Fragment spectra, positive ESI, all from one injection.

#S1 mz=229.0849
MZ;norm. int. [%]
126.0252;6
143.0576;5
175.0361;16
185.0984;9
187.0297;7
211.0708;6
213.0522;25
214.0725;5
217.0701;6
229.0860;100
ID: Best ion formula, uncertain: C14H13O3+. Eluted at 1.7 min.

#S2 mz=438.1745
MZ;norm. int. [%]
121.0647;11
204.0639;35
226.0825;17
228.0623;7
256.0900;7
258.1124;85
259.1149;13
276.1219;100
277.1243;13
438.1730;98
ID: Assigned ions: 276.1219 C15H18NO4+, 258.1124 C15H16NO3+, 228.0623 C13H10NO3+, 226.0825 C14H12NO2+, 204.0639 C11H10NO3+, 121.0647 C8H9O+. Likely formula C21H27NO9 ([M+H]+, ion C21H28NO9+). Eluted at 1.8 min.

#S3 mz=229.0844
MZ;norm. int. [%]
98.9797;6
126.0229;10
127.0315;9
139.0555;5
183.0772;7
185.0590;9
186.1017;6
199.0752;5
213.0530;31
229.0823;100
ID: Best ion formula, uncertain: C14H13O3+. A better scan would help confirm this. Eluted at 1.8 min.

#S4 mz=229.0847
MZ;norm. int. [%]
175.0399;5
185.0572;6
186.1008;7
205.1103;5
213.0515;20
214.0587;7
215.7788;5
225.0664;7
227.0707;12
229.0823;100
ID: Peaks explained: 213.0515 C13H9O3+, 185.0572 C12H9O2+. Best ion formula, uncertain: C14H13O3+. Eluted at 1.8 min.

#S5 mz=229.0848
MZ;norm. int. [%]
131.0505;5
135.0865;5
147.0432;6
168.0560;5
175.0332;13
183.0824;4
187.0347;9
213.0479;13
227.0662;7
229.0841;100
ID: Best ion formula, uncertain: C14H13O3+. Eluted at 1.8 min.

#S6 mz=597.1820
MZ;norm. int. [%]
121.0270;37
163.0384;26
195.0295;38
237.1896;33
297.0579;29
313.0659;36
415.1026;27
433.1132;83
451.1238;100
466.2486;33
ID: Composition C27H33O15+; not identified further. Eluted at 1.8 min.

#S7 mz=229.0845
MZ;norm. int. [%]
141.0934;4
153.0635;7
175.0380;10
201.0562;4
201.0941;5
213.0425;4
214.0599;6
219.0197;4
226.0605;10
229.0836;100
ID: Best ion formula, uncertain: C14H13O3+. Eluted at 1.8 min.

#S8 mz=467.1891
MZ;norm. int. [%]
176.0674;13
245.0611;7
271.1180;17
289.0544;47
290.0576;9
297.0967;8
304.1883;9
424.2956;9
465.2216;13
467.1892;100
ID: Best ion formula, uncertain: C21H32NaO10+. A better scan would help confirm this. Eluted at 1.9 min.

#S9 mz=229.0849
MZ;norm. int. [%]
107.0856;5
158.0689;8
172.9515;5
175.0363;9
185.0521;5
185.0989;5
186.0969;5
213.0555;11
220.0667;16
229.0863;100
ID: Low-mass fragments fit 107.0856 C8H11+. Eluted at 1.9 min.

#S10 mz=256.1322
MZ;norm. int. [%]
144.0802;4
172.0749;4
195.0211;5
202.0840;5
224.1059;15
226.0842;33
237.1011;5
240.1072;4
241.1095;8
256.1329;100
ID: Fragment formulas: 226.0842 C14H12NO2+, 224.1059 C15H14NO+, 202.0840 C12H12NO2+, 172.0749 C11H10NO+, 144.0802 C10H10N+. Best ion formula, uncertain: C16H18NO2+. Eluted at 1.9 min.

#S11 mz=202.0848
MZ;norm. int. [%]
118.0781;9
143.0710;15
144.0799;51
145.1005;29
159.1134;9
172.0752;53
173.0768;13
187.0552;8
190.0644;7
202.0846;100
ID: Composition C12H12NO2+; not identified further. A better scan would help confirm this. Eluted at 1.9 min.

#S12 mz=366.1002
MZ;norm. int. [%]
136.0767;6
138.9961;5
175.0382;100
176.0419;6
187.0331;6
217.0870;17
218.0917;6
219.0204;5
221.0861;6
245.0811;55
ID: Best ion formula, uncertain: C17H20NO6S+. Eluted at 1.9 min.

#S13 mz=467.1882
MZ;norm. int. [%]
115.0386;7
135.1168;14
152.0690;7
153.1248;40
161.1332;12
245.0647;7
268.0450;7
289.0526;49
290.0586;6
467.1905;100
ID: Low-mass fragments fit 135.1168 C10H15+. Eluted at 1.9 min.

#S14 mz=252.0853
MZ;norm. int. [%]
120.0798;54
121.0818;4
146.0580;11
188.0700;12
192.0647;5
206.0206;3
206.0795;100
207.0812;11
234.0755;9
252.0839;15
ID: [M+H]+ of C12H13NO5, probably n-carboxyacetyl-d-phenylalanine, O=C(O)CC(=O)NC(Cc1ccccc1)C(=O)O. Likely class: Carboxylic acids and derivatives. Eluted at 2.0 min.
Chance of each structure for C12H13NO5 [M+H]+: n-carboxyacetyl-d-phenylalanine, O=C(O)CC(=O)NC(Cc1ccccc1)C(=O)O: 0.73; something else: 0.27

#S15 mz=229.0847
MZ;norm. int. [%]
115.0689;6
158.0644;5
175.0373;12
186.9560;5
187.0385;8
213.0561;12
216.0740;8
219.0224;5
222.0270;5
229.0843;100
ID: Composition C14H13O3+; not identified further. A better scan would help confirm this. Eluted at 2.0 min.

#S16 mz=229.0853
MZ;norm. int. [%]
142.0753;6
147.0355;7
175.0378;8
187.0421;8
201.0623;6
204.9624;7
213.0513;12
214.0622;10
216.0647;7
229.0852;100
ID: Best ion formula, uncertain: C14H13O3+. Eluted at 2.0 min.

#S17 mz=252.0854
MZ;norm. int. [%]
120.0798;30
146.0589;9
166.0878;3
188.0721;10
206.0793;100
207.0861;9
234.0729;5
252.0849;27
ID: Peaks explained: 206.0793 C11H12NO3+, 120.0798 C8H10N+. [M+H]+ of C12H13NO5, probably n-carboxyacetyl-d-phenylalanine, O=C(O)CC(=O)NC(Cc1ccccc1)C(=O)O. Eluted at 2.0 min.
Chance of each structure for C12H13NO5 [M+H]+: n-carboxyacetyl-d-phenylalanine, O=C(O)CC(=O)NC(Cc1ccccc1)C(=O)O: 0.73; something else: 0.27

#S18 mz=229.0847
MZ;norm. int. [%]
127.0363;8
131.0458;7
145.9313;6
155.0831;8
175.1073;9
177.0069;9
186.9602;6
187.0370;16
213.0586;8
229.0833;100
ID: Best ion formula, uncertain: C14H13O3+. Eluted at 2.0 min.

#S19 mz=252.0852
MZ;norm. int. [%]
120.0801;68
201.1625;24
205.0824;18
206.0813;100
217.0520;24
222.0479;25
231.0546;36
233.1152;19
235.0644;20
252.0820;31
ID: Composition C12H14NO5+; not identified further. A better scan would help confirm this. Eluted at 2.0 min.

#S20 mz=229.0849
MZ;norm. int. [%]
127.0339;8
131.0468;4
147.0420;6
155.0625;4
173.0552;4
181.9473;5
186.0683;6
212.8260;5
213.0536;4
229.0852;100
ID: Composition C14H13O3+; not identified further. A better scan would help confirm this. Eluted at 2.0 min.

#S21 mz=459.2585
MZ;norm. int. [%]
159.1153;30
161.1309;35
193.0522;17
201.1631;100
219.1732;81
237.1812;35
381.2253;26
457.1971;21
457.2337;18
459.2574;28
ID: Best ion formula, uncertain: C23H39O9+. Eluted at 2.0 min.

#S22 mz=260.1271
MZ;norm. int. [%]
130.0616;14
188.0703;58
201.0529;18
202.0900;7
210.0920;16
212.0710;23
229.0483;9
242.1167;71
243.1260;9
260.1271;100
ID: Assigned ions: 242.1167 C15H16NO2+, 201.0529 C12H9O3+, 188.0703 C11H10NO2+. Likely formula C15H17NO3 ([M+H]+, ion C15H18NO3+). Eluted at 2.1 min.
Chance of each structure for C15H17NO3 [M+H]+: Platydesmine, COc1c2c(nc3ccccc13)OC(C(C)(C)O)C2: 0.19; Ribalinine, Cn1c2c(c(=O)c3ccccc31)CC(O)C(C)(C)O2: 0.04; something else: 0.77

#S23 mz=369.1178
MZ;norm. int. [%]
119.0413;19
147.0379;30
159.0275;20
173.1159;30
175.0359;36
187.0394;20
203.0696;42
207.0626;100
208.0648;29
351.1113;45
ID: Fragments: 207.0626 C11H11O4+, 203.0696 C12H11O3+, 175.0359 C10H7O3+, 173.1159 C9H17O3+. Likely formula C17H20O9 ([M+H]+, ion C17H21O9+). Eluted at 2.1 min.

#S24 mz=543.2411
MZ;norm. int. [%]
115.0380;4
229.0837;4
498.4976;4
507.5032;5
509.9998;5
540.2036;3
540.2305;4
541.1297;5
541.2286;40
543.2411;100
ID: Best ion formula, uncertain: C24H40NaO12+. This ion alone may not settle the call. Eluted at 2.1 min.

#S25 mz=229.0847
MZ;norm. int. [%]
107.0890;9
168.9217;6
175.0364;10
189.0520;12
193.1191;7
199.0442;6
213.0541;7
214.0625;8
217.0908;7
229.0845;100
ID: Fragments: 213.0541 C13H9O3+, 189.0520 C11H9O3+, 175.0364 C10H7O3+. Best ion formula, uncertain: C14H13O3+. Eluted at 2.1 min.

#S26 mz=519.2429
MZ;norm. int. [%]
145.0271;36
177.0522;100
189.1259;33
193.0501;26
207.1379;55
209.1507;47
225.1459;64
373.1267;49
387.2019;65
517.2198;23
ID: Best ion formula, uncertain: C24H39O12+. Eluted at 2.1 min.

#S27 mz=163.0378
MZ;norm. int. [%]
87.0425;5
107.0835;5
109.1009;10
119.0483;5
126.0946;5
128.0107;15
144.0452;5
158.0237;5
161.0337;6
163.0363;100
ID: Low-mass fragments fit 87.0425 C4H7O2+. Eluted at 2.1 min.

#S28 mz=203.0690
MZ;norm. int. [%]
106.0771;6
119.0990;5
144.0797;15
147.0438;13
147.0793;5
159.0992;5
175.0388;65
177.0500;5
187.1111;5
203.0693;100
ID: Likely formula C12H10O3 ([M+H]+, ion C12H11O3+). A better scan would help confirm this. Eluted at 2.2 min.
Chance of each structure for C12H10O3 [M+H]+: 7-hydroxy-8-prop-2-enylchromen-2-one, C=CCc1c(O)ccc2ccc(=O)oc12: 0.31; 8-methyl-8,9-dihydrofuro[2,3-h]chromen-2-one, CC1Cc2c(ccc3ccc(=O)oc23)O1: 0.06; 6-hydroxy-5-prop-2-enylchromen-4-one, C=CCc1c(O)ccc2occc(=O)c12: 0.04; 6-hydroxy-5-prop-2-enylchromen-2-one, C=CCc1c(O)ccc2oc(=O)ccc12: 0.04; 7-allyloxycoumarin, C=CCOc1ccc2ccc(=O)oc2c1: 0.04; something else: 0.51

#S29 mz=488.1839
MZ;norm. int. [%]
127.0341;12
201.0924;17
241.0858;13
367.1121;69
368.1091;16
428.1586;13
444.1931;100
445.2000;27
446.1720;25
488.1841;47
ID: Losses from the precursor: C2H2O to 446.1720, CO2 to 444.1931, C2H4O2 to 428.1586. Eluted at 2.2 min.

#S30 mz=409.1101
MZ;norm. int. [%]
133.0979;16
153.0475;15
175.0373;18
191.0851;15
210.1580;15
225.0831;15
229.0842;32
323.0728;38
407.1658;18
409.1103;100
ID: Best ion formula, uncertain: C17H22NaO10+. A better scan would help confirm this. Eluted at 2.2 min.

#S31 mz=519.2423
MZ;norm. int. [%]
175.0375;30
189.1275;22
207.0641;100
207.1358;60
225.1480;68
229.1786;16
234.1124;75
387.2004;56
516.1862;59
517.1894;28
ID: Best ion formula, uncertain: C24H39O12+. Eluted at 2.2 min.

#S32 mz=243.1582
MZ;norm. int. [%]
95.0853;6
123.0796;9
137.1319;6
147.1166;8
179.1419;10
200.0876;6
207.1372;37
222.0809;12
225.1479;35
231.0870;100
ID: Main product ions: 225.1479 C13H21O3+, 207.1372 C13H19O2+, 179.1419 C12H19O+, 147.1166 C11H15+, 137.1319 C10H17+, 123.0796 C8H11O+. Likely formula C13H22O4 ([M+H]+, ion C13H23O4+). Some main peaks are unassigned, so the spectrum may be mixed. Eluted at 2.2 min.

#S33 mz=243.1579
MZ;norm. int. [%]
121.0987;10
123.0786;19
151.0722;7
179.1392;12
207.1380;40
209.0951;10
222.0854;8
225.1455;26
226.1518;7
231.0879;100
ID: Likely formula C13H22O4 ([M+H]+, ion C13H23O4+). Some main peaks are unassigned, so the spectrum may be mixed. Eluted at 2.3 min.

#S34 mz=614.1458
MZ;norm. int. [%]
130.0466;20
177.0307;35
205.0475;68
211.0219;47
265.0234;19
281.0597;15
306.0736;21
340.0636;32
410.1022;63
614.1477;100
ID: Best ion formula, uncertain: C25H32N3O11S2+. Eluted at 2.3 min.

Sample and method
Source: Citrus sinensis
Instrument: maXis 4G
Preparation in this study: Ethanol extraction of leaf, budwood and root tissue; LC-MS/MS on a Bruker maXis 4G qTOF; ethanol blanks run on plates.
Health: Survivor
Material: Leaf
Genotype: rootstock Sour Orange
Extract: ethanol
Setting: orchard grove
Strain: Parson Brown scion
Disease rating: 2.5
Dataset: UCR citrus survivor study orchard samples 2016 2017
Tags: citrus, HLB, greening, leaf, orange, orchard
